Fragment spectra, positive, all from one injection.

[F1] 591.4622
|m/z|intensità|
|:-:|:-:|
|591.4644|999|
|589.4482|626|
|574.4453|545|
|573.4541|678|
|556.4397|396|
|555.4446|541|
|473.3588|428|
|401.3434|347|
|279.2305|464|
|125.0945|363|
Tentative composition C36H63O6+. Elutes at 9.8 min.

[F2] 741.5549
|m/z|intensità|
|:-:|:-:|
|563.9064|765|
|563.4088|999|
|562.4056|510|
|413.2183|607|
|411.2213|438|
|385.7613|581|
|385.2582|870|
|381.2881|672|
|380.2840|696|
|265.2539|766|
Unassigned. Elutes at 9.9 min.

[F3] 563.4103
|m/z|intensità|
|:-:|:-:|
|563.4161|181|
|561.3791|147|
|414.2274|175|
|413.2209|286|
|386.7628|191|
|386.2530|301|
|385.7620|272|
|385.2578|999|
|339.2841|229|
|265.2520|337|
Not annotated. Elutes at 9.9 min.

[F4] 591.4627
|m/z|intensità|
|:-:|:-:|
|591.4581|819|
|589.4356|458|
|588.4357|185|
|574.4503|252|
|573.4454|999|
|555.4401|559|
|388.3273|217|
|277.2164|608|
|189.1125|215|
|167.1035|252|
Tentative composition C36H63O6+. Elutes at 9.9 min.

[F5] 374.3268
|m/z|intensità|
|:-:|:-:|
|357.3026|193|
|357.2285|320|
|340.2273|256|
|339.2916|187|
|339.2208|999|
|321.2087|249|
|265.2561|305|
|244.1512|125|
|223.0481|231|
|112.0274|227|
Composition C21H44NO4+; not identified further. This scan alone may not settle the call. Much of the strong signal is not assigned to this ion. Elutes at 9.9 min.

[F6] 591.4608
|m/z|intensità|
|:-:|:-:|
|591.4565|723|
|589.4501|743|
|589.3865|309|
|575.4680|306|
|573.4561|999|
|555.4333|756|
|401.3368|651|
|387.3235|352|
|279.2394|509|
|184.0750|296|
Not annotated. Elutes at 9.9 min.

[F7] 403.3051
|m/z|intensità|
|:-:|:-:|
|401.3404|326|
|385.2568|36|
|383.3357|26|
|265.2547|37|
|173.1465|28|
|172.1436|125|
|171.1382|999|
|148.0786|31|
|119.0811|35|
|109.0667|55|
Likely formula C22H42O6 ([M+H]+, ion C22H43O6+). This scan alone may not settle the call. (p = 0.74). Elutes at 9.9 min.
Fragment ions: 171.1382: C10H19O2+

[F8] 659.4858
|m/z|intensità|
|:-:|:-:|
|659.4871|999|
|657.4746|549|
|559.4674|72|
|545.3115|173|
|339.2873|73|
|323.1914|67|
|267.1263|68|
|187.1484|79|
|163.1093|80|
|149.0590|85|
Tentative composition C40H67O7+. This scan alone may not settle the call. Elutes at 10.0 min.

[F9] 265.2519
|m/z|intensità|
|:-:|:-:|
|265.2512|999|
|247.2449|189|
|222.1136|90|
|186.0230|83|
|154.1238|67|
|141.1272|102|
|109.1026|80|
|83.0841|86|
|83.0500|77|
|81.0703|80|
Tentative composition C18H33O+. This scan alone may not settle the call. Elutes at 10.0 min.

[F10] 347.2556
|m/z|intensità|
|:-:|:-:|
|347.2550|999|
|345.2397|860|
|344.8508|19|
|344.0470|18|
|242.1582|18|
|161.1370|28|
Tentative composition C20H36NaO3+. This scan alone may not settle the call. Elutes at 10.0 min.

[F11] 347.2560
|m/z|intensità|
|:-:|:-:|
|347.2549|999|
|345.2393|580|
Tentative composition C20H36NaO3+. This scan alone may not settle the call. Elutes at 10.1 min.

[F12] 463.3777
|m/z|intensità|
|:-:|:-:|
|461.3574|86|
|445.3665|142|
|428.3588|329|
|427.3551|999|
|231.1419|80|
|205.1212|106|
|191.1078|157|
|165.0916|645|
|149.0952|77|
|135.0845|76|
Composition C29H51O4+; not identified further. This scan alone may not settle the call. (p = 0.93). Elutes at 10.1 min.
Fragment ions: 149.0952: C10H13O+; 165.0916: C10H13O2+; 205.1212: C13H17O2+; 427.3551: C29H47O2+ (loss of 2 H2O); 445.3665: C29H49O3+ (loss of H2O)

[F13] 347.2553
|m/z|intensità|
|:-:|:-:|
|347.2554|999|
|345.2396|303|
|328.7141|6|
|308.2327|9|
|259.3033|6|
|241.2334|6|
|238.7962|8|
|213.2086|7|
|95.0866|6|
Tentative composition C20H36NaO3+. This scan alone may not settle the call. Elutes at 10.1 min.

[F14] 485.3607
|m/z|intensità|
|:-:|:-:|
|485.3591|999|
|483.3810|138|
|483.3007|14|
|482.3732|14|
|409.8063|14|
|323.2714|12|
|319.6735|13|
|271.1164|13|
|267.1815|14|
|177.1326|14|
Tentative composition C31H49O4+. This scan alone may not settle the call. Elutes at 10.1 min.

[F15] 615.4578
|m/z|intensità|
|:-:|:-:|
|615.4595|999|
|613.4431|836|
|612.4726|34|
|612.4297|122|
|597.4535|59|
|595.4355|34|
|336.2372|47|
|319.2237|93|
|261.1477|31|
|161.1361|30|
Tentative composition C36H64NaO6+. This scan alone may not settle the call. Elutes at 10.1 min.

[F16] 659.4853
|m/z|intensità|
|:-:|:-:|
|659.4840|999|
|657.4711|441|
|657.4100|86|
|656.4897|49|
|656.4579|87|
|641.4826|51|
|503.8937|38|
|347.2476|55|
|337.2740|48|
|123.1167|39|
Tentative composition C40H67O7+. This scan alone may not settle the call. Elutes at 10.1 min.

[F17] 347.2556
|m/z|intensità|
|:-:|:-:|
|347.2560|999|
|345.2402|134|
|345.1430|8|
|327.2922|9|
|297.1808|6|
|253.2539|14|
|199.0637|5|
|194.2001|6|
Tentative composition C20H36NaO3+. This scan alone may not settle the call. Elutes at 10.1 min.

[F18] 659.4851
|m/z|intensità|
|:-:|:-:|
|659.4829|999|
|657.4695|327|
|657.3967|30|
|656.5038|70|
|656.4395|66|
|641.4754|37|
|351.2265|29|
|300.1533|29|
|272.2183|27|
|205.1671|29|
Losses from the precursor: H2O to 641.4754. Elutes at 10.1 min.

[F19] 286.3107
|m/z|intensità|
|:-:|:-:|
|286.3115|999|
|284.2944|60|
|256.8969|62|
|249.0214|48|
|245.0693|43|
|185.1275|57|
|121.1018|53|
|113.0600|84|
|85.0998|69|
Tentative composition C18H40NO+. This scan alone may not settle the call. Elutes at 10.1 min.

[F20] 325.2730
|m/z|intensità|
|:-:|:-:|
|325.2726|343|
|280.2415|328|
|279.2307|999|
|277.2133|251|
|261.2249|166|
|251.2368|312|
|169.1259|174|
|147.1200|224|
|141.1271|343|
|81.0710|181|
Tentative composition C20H37O3+. Elutes at 10.1 min.

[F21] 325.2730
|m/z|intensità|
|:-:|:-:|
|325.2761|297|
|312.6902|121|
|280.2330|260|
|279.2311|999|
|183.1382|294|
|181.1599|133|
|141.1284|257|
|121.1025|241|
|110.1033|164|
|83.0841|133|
Tentative composition C20H37O3+. Elutes at 10.2 min.

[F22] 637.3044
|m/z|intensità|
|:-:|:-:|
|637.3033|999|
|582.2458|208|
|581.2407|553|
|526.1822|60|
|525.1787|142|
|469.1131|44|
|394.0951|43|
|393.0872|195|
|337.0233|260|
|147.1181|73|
Tentative composition C33H51O8P2+. (p = 0.58). Elutes at 10.2 min.
Fragment ions: 337.0233: C11H15O8P2+; 525.1787: C25H35O8P2+; 581.2407: C29H43O8P2+ (loss of C4H8); 637.3033: C33H51O8P2+ (precursor)
Possible structures for C33H50O8P2 [M+H]+ (probability): CC(C)(C)c1ccc(OP2(=O)OCC3(CO2)COP(=O)(Oc2ccc(C(C)(C)C)cc2C(C)(C)C)OC3)c(C(C)(C)C)c1: 47%; none of these: 53%

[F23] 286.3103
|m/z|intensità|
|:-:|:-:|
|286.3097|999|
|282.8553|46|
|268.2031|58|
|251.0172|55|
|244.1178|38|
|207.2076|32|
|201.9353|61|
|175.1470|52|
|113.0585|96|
Tentative composition C18H40NO+. This scan alone may not settle the call. Elutes at 10.2 min.

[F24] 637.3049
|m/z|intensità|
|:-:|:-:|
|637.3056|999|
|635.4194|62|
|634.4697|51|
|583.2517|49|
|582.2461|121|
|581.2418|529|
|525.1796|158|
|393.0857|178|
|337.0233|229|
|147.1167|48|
Tentative composition C33H51O8P2+. (p = 0.58). Elutes at 10.2 min.
Fragment ions: 147.1167: C11H15+; 337.0233: C11H15O8P2+; 393.0857: C15H23O8P2+; 525.1796: C25H35O8P2+; 581.2418: C29H43O8P2+ (loss of C4H8); 637.3056: C33H51O8P2+ (precursor)
Possible structures for C33H50O8P2 [M+H]+ (probability): CC(C)(C)c1ccc(OP2(=O)OCC3(CO2)COP(=O)(Oc2ccc(C(C)(C)C)cc2C(C)(C)C)OC3)c(C(C)(C)C)c1: 47%; none of these: 53%

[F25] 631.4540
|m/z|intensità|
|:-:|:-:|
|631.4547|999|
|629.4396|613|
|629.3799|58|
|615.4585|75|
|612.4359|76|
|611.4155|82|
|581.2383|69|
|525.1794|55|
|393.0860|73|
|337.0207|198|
Tentative composition C38H63O7+. This scan alone may not settle the call. Elutes at 10.2 min.

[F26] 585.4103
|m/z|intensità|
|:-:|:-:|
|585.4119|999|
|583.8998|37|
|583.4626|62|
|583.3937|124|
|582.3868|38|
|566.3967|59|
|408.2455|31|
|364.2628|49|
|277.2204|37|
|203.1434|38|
Unknown. Elutes at 10.2 min.

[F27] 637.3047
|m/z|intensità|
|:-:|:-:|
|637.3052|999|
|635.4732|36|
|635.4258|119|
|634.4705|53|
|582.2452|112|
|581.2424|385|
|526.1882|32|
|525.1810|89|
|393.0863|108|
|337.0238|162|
Tentative composition C33H51O8P2+. (p = 0.58). Elutes at 10.2 min.
Fragment ions: 337.0238: C11H15O8P2+; 393.0863: C15H23O8P2+; 525.1810: C25H35O8P2+; 581.2424: C29H43O8P2+ (loss of C4H8); 637.3052: C33H51O8P2+ (precursor)
Possible structures for C33H50O8P2 [M+H]+ (probability): CC(C)(C)c1ccc(OP2(=O)OCC3(CO2)COP(=O)(Oc2ccc(C(C)(C)C)cc2C(C)(C)C)OC3)c(C(C)(C)C)c1: 47%; none of these: 53%

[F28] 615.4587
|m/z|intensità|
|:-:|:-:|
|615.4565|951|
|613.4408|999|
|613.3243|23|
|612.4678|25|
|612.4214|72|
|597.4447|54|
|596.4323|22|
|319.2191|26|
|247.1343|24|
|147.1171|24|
Tentative composition C36H64NaO6+. This scan alone may not settle the call. Elutes at 10.2 min.

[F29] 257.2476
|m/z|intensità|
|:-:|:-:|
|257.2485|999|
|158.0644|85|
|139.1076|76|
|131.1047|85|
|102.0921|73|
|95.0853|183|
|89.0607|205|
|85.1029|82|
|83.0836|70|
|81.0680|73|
Likely formula C16H32O2 ([M+H]+, ion C16H33O2+). Elutes at 10.2 min.

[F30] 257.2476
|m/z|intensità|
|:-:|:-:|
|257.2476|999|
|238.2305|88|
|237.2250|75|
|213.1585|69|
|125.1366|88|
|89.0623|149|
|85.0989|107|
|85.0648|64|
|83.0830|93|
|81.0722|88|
Composition C16H33O2+; not identified further. This scan alone may not settle the call. Elutes at 10.3 min.

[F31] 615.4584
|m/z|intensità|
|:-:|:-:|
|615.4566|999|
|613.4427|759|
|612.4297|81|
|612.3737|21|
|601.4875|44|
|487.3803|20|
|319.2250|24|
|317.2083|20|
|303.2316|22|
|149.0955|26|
Tentative composition C36H64NaO6+. This scan alone may not settle the call. Elutes at 10.3 min.

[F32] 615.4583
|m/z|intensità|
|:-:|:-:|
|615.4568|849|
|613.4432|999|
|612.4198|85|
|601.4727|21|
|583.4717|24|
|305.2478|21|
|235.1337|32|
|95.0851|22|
Tentative composition C36H64NaO6+. This scan alone may not settle the call. Elutes at 10.3 min.

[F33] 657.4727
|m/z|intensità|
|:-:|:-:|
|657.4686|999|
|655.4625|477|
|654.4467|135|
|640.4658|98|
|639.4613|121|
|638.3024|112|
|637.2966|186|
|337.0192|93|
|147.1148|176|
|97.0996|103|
Losses from the precursor: H2O to 639.4613. Elutes at 10.3 min.

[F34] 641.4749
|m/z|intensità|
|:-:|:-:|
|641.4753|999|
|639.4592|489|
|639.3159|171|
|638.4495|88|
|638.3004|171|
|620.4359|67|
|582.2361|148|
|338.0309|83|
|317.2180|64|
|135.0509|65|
Tentative composition C38H66NaO6+. Another ion of the same compound would help confirm this. Elutes at 10.3 min.

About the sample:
Species: Mus musculus
Mass spectrometer: maXis
Study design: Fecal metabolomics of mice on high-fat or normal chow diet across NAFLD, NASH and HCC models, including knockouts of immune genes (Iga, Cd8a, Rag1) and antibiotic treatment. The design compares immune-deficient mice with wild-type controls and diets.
Sample: method: reverse phase C18, ESI positive, maXis Impact HD; time: 11 months; treatment: high-fat diet; extract: ethanol-water (9:1); health: HCC; material: feces; strain: C57Bl/6; antibiotics: none
Dataset: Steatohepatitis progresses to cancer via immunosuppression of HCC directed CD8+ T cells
